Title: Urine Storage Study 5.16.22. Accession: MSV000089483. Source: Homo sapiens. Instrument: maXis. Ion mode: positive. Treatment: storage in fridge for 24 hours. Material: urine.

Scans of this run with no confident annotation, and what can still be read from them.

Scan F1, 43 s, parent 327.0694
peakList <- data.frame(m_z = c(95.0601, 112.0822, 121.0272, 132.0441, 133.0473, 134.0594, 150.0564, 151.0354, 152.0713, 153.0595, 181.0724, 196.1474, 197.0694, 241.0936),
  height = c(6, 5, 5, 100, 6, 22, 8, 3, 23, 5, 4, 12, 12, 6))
Ion formula probably C12H16NaO9+. This ion alone may not settle the call. Much of the strong signal is not assigned to this ion.

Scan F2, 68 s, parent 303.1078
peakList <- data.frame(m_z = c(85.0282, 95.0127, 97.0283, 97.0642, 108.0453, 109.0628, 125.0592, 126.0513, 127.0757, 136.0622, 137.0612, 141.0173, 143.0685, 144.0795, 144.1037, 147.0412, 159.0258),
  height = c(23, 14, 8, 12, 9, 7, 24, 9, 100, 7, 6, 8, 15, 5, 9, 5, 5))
Mass differences fit C6H8O6 to 127.0757. Fragments with one fitting formula: 127.0757 C7H11O2+, 108.0453 C6H6NO+, 95.0127 C5H3O2+, 85.0282 C4H5O2+.

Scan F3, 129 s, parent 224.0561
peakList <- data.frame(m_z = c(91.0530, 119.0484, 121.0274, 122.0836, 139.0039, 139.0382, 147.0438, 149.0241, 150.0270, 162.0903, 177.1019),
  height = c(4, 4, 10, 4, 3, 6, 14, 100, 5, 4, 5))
Mass differences fit C2H5NO2 to 149.0241. Ranked ion formulas (unconfirmed): C10H10NO5+, score 0.85. Top candidate: [M+H]+ of C10H9NO5. Assuming C10H10NO5+: assigned ions: 149.0241 C8H5O3+, 147.0438 C9H7O2+, 139.0382 C7H7O3+, 119.0484 C8H7O+.

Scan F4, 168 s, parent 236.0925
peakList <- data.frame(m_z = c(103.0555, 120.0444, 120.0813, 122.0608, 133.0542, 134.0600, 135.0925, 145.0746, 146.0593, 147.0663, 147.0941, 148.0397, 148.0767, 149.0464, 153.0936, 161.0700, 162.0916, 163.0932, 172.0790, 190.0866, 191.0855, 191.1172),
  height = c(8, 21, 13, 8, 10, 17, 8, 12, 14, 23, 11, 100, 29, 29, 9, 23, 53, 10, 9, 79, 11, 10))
Mass differences fit CH2O2 to 190.0866, C2H2O3 to 162.0916. Ranked ion formulas (unconfirmed): C12H14NO4+, score 0.92. Top candidate: [M+H]+ of C12H13NO4. Assuming C12H14NO4+: main product ions: 190.0866 C11H12NO2+, 162.0916 C10H12NO+, 148.0767 C9H10NO+, 148.0397 C8H6NO2+, 147.0663 C6H11O4+, 146.0593 C9H8NO+, 134.0600 C8H8NO+, 122.0608 C7H8NO+, 120.0813 C8H10N+, 120.0444 C7H6NO+.

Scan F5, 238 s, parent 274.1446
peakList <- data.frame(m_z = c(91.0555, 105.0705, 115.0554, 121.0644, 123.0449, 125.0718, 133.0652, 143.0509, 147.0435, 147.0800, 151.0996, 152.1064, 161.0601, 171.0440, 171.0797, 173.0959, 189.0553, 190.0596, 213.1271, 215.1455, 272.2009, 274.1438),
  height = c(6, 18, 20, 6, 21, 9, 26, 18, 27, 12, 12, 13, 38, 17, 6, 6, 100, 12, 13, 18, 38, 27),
  label = c(NA, "C8H9+", "C9H7+", "C8H9O+", "C7H7O2+", NA, "C9H9O+", NA, "C9H7O2+", "C10H11O+", "C9H13NO+•", "C9H14NO+", "C10H9O2+", "C11H7O2+", "C12H11O+", "C12H13O+", "C11H9O3+ (loss of C5H11N)", NA, "C15H17O+ (loss of CH3NO2)", NA, NA, "C16H20NO3+ precursor"))
Tentatively O=C(C=CC=Cc1ccc(O)c(O)c1)N1CCCCC1 or a related isomer (C16H19NO3, [M+H]+). (p = 0.50).
Ranked candidates for C16H19NO3 [M+H]+: O=C(C=CC=Cc1ccc(O)c(O)c1)N1CCCCC1: 40%; not listed: 60%

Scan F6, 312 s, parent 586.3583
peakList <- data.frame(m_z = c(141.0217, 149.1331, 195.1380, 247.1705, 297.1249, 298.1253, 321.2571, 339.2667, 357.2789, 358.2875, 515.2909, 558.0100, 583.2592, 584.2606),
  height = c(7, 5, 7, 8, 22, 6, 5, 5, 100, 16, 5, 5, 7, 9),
  label = c(NA, "C11H17+", "C12H19O2+", "C16H23O2+", NA, NA, "C24H33+", NA, "C24H37O2+", "C24H38O2+•", NA, NA, NA, NA))
[M+NH4]+ of C30H48O10; probably CC(CCC(=O)O)C1CCC2C3C(O)CC4CC(OC5OC(C(=O)O)C(O)C(O)C5O)CCC4(C)C3CCC12C or a near isomer. Likely class: Steroids and steroid derivatives. (p = 0.75).
Ranked candidates for C30H48O10 [M+NH4]+: CC(CCC(=O)O)C1CCC2C3C(O)CC4CC(OC5OC(C(=O)O)C(O)C(O)C5O)CCC4(C)C3CCC12C: 12%; chenodeoxycholoyl-24-O-(beta-glucuronate), CC(CCC(=O)OC1OC(C(=O)O)C(O)C(O)C1O)C1CCC2C3C(O)CC4CC(O)CCC4(C)C3CCC12C: 11%; deoxycholic acid 3-glucuronide, CC(CCC(=O)O)C1CCC2C3CCC4CC(OC5OC(C(=O)O)C(O)C(O)C5O)CCC4(C)C3CC(O)C12C: 5%; hyodeoxycholate 6-O-(beta-glucuronate), CC(CCC(=O)O)C1CCC2C3CC(OC4OC(C(=O)O)C(O)C(O)C4O)C4CC(O)CCC4(C)C3CCC12C: 4%; not listed: 68%

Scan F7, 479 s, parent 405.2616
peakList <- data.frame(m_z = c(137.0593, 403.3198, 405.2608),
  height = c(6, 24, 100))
Ion formula probably C22H38NaO5+. This scan alone may not settle the call.

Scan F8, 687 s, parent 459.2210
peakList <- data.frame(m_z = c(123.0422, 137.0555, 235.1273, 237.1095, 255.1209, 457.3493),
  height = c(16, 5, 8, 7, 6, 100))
Ion formula probably C20H36NaO10+. This ion alone may not settle the call. Much of the strong signal is not assigned to this ion.
